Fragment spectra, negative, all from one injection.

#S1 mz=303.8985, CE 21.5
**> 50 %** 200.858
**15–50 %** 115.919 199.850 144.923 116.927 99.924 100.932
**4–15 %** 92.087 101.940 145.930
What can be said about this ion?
Reads as inorganic or metal-containing ion. (p = 0.80). RT 0.7 min.

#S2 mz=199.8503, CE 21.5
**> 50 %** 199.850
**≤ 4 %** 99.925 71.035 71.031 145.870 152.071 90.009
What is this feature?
Reads as inorganic or metal-containing ion. This scan alone may not settle the call. (p = 0.78). RT 0.7 min.

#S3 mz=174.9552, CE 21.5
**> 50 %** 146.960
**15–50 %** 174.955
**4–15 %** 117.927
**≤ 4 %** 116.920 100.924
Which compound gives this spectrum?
Reads as inorganic or metal-containing ion. (p = 0.80). RT 0.7 min.

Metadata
Source: Solanum lycopersicum
Mass spectrometer: Thermo Q Exactive Plus Orbitrap
Study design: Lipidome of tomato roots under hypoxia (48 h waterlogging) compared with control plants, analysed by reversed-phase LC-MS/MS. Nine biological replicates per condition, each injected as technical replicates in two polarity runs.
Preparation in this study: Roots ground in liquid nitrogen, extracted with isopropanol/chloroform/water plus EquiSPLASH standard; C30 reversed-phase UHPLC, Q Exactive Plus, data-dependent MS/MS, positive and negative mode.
Sample: extract: isopropanol/chloroform/methanol lipid extraction; treatment: control (no waterlogging); material: roots; strain: Moneymaker; method: C30 reversed phase, negative mode
Study: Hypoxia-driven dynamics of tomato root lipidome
